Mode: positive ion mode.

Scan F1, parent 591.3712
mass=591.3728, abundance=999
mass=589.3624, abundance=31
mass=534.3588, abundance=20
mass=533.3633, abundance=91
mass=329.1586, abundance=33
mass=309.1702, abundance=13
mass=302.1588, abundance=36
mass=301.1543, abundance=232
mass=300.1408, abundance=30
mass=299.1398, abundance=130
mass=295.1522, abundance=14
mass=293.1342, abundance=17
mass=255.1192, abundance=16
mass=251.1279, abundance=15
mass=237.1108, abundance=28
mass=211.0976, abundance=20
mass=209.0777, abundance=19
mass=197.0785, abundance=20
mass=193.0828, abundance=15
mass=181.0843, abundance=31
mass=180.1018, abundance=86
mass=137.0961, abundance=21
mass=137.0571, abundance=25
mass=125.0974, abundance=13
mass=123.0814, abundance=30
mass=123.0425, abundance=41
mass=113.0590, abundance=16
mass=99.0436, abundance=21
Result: Fragments with one fitting formula: 125.0974 C8H13O+. Retention 7.1 min.

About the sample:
Source: Homo sapiens
Instrument: maXis
Study design: Untargeted LC-MS/MS of human fecal swab extracts to test swab collection and wash extraction for a feeding study. Samples are fecal swabs, run with extraction blanks and standard mixes.
Preparation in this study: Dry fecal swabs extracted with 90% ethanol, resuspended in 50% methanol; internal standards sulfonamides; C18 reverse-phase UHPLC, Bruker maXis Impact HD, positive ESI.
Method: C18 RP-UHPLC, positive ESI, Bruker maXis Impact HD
Material: feces (swab extract)
Extract: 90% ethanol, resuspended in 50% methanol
Data set: feeding study
